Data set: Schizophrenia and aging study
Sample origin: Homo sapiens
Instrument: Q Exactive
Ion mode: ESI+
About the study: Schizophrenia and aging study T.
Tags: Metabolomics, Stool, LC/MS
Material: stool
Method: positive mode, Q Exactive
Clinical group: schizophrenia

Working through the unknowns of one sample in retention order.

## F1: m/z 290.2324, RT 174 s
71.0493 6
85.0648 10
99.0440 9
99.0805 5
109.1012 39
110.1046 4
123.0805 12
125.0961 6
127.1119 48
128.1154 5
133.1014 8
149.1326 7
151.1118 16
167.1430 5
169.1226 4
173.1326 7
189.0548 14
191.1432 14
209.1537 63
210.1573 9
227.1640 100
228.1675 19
Ion C15H32NO4+, likely [M+NH4]+ of C15H28O4; structure open. Confidence 0.85.
Peaks: 227.1640: C13H23O3+ (loss of C2H9NO); 209.1537: C13H21O2+ (loss of C2H11NO2); 191.1432: C13H19O+ (loss of C2H13NO3); 173.1326: C13H17+; 151.1118: C10H15O+; 149.1326: C11H17+; 133.1014: C10H13+; 127.1119: C8H15O+; 125.0961: C8H13O+; 123.0805: C8H11O+; 109.1012: C8H13+; 99.0805: C6H11O+; 99.0440: C5H7O2+; 85.0648: C5H9O+; 71.0493: C4H7O+

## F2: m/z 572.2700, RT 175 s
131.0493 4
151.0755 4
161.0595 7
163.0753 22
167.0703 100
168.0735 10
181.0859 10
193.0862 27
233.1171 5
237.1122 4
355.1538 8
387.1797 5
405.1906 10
Tentatively Ssioriside, COc1cc(CC(CO)C(COC2OCC(O)C(O)C2O)Cc2cc(OC)c(O)c(OC)c2)cc(OC)c1O or a related isomer (C27H38O12, [M+NH4]+). Likely class: Lignan glycosides. Confidence 0.69.
Peaks: 405.1906: C22H29O7+; 237.1122: C13H17O4+; 233.1171: C14H17O3+; 193.0862: C11H13O3+; 181.0859: C10H13O3+; 167.0703: C9H11O3+; 163.0753: C10H11O2+; 161.0595: C10H9O2+; 151.0755: C9H11O2+; 131.0493: C9H7O+
Structure candidates for C27H38O12 [M+NH4]+, most likely first: Ssioriside, COc1cc(CC(CO)C(COC2OCC(O)C(O)C2O)Cc2cc(OC)c(O)c(OC)c2)cc(OC)c1O, p=69%; not listed, p=31%

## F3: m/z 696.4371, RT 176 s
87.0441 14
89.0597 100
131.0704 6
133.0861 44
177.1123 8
[M+NH4]+ of C30H62O16, probably HO-PEG15-OH, OCCOCCOCCOCCOCCOCCOCCOCCOCCOCCOCCOCCOCCOCCOCCO. Likely class: Organooxygen compounds. Confidence 0.88.
Peaks: 177.1123: C8H17O4+; 133.0861: C6H13O3+; 131.0704: C6H11O3+; 89.0597: C4H9O2+; 87.0441: C4H7O2+
Structure candidates for C30H62O16 [M+NH4]+, most likely first: HO-PEG15-OH, OCCOCCOCCOCCOCCOCCOCCOCCOCCOCCOCCOCCOCCOCCOCCO, p=88%; not listed, p=12%

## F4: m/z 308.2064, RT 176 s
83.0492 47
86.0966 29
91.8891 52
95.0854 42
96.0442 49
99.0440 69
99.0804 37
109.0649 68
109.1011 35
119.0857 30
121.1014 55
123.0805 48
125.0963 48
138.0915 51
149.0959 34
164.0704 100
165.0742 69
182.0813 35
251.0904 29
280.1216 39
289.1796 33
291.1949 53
Tentative composition C14H30NO6+. This scan alone may not settle the call. Confidence 0.79.
Peaks: 164.0704: C9H10NO2+; 149.0959: C10H13O+; 138.0915: C8H12NO+; 125.0963: C8H13O+; 123.0805: C8H11O+; 121.1014: C9H13+; 119.0857: C9H11+; 109.1011: C8H13+; 109.0649: C7H9O+; 99.0804: C6H11O+; 99.0440: C5H7O2+; 96.0442: C5H6NO+; 95.0854: C7H11+; 86.0966: C5H12N+; 83.0492: C5H7O+

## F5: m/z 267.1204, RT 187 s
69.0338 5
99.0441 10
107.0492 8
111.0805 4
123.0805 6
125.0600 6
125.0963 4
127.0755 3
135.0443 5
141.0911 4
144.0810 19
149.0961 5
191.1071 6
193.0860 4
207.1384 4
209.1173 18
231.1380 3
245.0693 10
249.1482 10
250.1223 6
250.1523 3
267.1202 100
Ion C12H20NaO5+, likely [M+Na]+ of C12H20O5; structure open. Confidence 0.80.
Peaks: 267.1202: precursor; 209.1173: C12H17O3+ (loss of H3NaO2); 193.0860: C11H13O3+ (loss of CH7NaO2); 191.1071: C12H15O2+ (loss of H5NaO3); 149.0961: C10H13O+; 141.0911: C8H13O2+; 135.0443: C8H7O2+; 127.0755: C7H11O2+; 125.0963: C8H13O+; 125.0600: C7H9O2+; 123.0805: C8H11O+; 111.0805: C7H11O+; 107.0492: C7H7O+; 99.0441: C5H7O2+; 69.0338: C4H5O+

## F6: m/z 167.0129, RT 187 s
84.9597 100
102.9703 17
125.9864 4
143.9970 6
Likely inorganic or metal-containing ion. Confidence 0.80.

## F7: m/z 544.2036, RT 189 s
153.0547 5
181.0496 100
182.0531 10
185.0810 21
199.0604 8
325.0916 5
Tentatively COc1cc(C(=O)OCC2OC(Oc3cc(OC)c(OC)c(OC)c3)C(O)C(O)C2O)cc(OC)c1O or a related isomer (C24H30O13, [M+NH4]+). Likely class: Tannins. Confidence 0.53.
Peaks: 325.0916: C15H17O8+; 199.0604: C9H11O5+; 185.0810: C9H13O4+; 181.0496: C9H9O4+; 153.0547: C8H9O3+
Structure candidates for C24H30O13 [M+NH4]+, most likely first: COc1cc(C(=O)OCC2OC(Oc3cc(OC)c(OC)c(OC)c3)C(O)C(O)C2O)cc(OC)c1O, p=38%; not listed, p=62%

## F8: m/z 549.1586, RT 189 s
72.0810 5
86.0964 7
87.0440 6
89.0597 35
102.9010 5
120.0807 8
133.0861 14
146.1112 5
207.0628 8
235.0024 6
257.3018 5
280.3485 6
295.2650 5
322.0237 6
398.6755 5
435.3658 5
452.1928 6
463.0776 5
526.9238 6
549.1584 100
Fragments with one fitting formula: 133.0861 C6H13O3+, 120.0807 C8H10N+, 89.0597 C4H9O2+, 87.0440 C4H7O2+, 86.0964 C5H12N+, 72.0810 C4H10N+.

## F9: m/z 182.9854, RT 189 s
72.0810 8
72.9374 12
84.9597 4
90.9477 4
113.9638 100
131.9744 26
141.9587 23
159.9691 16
Likely inorganic or metal-containing ion. Confidence 0.80.

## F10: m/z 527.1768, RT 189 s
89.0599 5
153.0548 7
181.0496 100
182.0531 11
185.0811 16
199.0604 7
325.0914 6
Tentatively COc1cc(C(=O)OCC2OC(Oc3cc(OC)c(OC)c(OC)c3)C(O)C(O)C2O)cc(OC)c1O or a related isomer (C24H30O13, [M+H]+). Likely class: Tannins. Confidence 0.53.
Peaks: 325.0914: C15H17O8+; 199.0604: C9H11O5+; 185.0811: C9H13O4+; 181.0496: C9H9O4+; 153.0548: C8H9O3+; 89.0599: C4H9O2+
Structure candidates for C24H30O13 [M+H]+, most likely first: COc1cc(C(=O)OCC2OC(Oc3cc(OC)c(OC)c(OC)c3)C(O)C(O)C2O)cc(OC)c1O, p=12%; COc1cc(OC)c(OC2OC(COC(=O)c3cc(OC)c(O)c(OC)c3)C(O)C(O)C2O)c(OC)c1 (in silico), p=4%; not listed, p=84%

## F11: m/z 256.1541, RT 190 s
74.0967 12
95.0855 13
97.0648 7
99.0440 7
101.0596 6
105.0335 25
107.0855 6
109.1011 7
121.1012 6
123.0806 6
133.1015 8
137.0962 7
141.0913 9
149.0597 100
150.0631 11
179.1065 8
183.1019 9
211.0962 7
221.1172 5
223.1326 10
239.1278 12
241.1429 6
Composition C13H22NO4+; not identified further. Much of the strong signal is not assigned to this ion.

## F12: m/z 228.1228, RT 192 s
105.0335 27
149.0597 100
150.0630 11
[M+NH4]+ of C11H14O4, probably 2-(2-Hydroxyethoxy)ethyl benzoate, O=C(OCCOCCO)c1ccccc1. Likely class: Benzene and substituted derivatives. Confidence 0.82.
Peaks: 149.0597: C9H9O2+ (loss of C2H9NO2); 105.0335: C7H5O+ benzoyl
Structure candidates for C11H14O4 [M+NH4]+, most likely first: 2-(2-Hydroxyethoxy)ethyl benzoate, O=C(OCCOCCO)c1ccccc1, p=82%; not listed, p=18%

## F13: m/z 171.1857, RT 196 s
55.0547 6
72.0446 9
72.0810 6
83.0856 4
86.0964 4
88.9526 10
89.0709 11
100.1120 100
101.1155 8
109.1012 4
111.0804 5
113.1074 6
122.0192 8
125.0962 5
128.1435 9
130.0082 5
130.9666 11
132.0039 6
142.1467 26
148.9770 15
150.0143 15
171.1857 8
Ion C10H23N2+, likely [M+H]+ of C10H22N2; structure open. Confidence 0.86.
Peaks: 171.1857: precursor; 128.1435: C8H18N+ (loss of C2H5N); 113.1074: C6H13N2+ (loss of C4H10); 100.1120: C6H14N+ (loss of C4H9N); 86.0964: C5H12N+ (loss of C5H11N); 83.0856: C6H11+ (loss of C4H12N2); 72.0810: C4H10N+ (loss of C6H13N); 55.0547: C4H7+
Structure candidates for C10H22N2 [M+H]+, most likely first: N,N,N',N'-tetraethylethene-1,2-diamine, CCN(C=CN(CC)CC)CC, p=17%; not listed, p=83%

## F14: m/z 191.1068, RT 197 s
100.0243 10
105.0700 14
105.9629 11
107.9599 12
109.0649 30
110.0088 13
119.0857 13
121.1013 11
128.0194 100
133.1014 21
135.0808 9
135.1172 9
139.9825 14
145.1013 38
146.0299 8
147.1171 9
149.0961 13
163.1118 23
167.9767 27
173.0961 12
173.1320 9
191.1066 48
Composition C12H15O2+; not identified further. May be an in-source fragment.

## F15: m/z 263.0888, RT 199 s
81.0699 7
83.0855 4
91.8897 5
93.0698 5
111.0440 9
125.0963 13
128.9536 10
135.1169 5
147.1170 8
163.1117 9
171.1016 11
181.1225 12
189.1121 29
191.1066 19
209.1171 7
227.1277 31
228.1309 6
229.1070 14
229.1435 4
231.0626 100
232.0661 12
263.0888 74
Tentative composition C12H16NaO5+. The call may need more than this one scan. Confidence 0.84.
Peaks: 263.0888: precursor; 231.0626: C11H12NaO4+ (loss of CH4O); 171.1016: C9H15O3+ (loss of C3HNaO2); 135.1169: C10H15+; 125.0963: C8H13O+; 111.0440: C6H7O2+; 93.0698: C7H9+; 83.0855: C6H11+; 81.0699: C6H9+

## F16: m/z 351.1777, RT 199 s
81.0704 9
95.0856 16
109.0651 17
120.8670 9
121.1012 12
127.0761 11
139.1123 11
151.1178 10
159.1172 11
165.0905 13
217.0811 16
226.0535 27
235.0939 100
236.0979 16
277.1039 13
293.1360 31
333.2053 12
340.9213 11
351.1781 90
Tentative composition C17H28NaO6+. Confidence 0.86.
Peaks: 351.1781: precursor; 293.1360: C14H22NaO5+ (loss of C3H6O); 277.1039: C13H18NaO5+ (loss of C4H10O); 235.0939: C11H16NaO4+; 165.0905: C10H13O2+; 159.1172: C12H15+; 139.1123: C9H15O+; 127.0761: C7H11O2+; 121.1012: C9H13+; 109.0651: C7H9O+; 95.0856: C7H11+; 81.0704: C6H9+

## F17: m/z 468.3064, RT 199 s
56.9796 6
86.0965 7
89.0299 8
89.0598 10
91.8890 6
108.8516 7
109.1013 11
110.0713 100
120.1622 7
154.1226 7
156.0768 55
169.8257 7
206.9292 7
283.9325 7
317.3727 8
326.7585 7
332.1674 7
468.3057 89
Ion C24H42N3O6+, likely [M+H]+ of C24H41N3O6; structure open. This scan alone may not settle the call. Confidence 0.76.
Peaks: 468.3057: precursor; 156.0768: C6H10N3O2+; 154.1226: C9H16NO+; 110.0713: C5H8N3+; 109.1013: C8H13+; 86.0965: C5H12N+

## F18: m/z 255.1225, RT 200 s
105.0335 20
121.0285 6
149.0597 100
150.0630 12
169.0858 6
[M+H]+ of C13H18O5, probably 2-[2-(2-hydroxyethoxy)ethoxy]ethyl benzoate, O=C(OCCOCCOCCO)c1ccccc1. Likely class: Benzene and substituted derivatives. Confidence 0.79.
Peaks: 169.0858: C9H13O3+ (loss of C4H6O2); 149.0597: C9H9O2+; 121.0285: C7H5O2+; 105.0335: C7H5O+ benzoyl
Structure candidates for C13H18O5 [M+H]+, most likely first: 2-[2-(2-hydroxyethoxy)ethoxy]ethyl benzoate, O=C(OCCOCCOCCO)c1ccccc1, p=79%; not listed, p=21%

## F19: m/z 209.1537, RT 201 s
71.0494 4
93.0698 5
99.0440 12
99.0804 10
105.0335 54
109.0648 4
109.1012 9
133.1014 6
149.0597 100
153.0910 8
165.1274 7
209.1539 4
Ion C13H21O2+, likely [M+H]+ of C13H20O2; structure open. Much of the strong signal is not assigned to this ion.

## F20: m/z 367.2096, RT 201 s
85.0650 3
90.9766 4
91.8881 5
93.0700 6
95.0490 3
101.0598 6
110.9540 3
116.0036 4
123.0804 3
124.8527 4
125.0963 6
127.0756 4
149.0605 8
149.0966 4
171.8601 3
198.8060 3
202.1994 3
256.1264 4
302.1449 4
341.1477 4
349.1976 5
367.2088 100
Tentative composition C18H32NaO6+. This scan alone may not settle the call. Confidence 0.77.
Peaks: 367.2088: precursor; 349.1976: C18H30NaO5+ (loss of H2O); 149.0966: C10H13O+; 149.0605: C9H9O2+; 127.0756: C7H11O2+; 125.0963: C8H13O+; 123.0804: C8H11O+; 101.0598: C5H9O2+; 95.0490: C6H7O+; 93.0700: C7H9+; 85.0650: C5H9O+

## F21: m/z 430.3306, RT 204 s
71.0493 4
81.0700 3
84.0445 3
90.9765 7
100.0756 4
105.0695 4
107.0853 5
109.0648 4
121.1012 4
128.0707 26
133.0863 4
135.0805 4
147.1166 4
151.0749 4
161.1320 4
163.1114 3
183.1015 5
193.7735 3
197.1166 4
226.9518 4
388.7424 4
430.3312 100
Tentative composition C27H44NO3+. Confidence 0.57.
Peaks: 430.3312: precursor; 197.1166: C11H17O3+; 183.1015: C10H15O3+; 163.1114: C11H15O+; 161.1320: C12H17+; 151.0749: C9H11O2+; 147.1166: C11H15+; 135.0805: C9H11O+; 128.0707: C6H10NO2+; 121.1012: C9H13+; 109.0648: C7H9O+; 107.0853: C8H11+; 105.0695: C8H9+; 100.0756: C5H10NO+; 84.0445: C4H6NO+; 81.0700: C6H9+; 71.0493: C4H7O+

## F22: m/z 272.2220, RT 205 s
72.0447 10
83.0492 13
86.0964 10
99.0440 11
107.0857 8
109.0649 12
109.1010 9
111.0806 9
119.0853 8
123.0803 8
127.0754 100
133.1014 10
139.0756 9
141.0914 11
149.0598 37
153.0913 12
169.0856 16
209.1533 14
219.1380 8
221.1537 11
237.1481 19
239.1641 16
Tentative composition C15H30NO3+. Confidence 0.68.
Peaks: 209.1533: C13H21O2+ (loss of C2H9NO); 141.0914: C8H13O2+; 139.0756: C8H11O2+; 133.1014: C10H13+; 127.0754: C7H11O2+; 123.0803: C8H11O+; 119.0853: C9H11+; 111.0806: C7H11O+; 109.1010: C8H13+; 109.0649: C7H9O+; 107.0857: C8H11+; 99.0440: C5H7O2+; 83.0492: C5H7O+
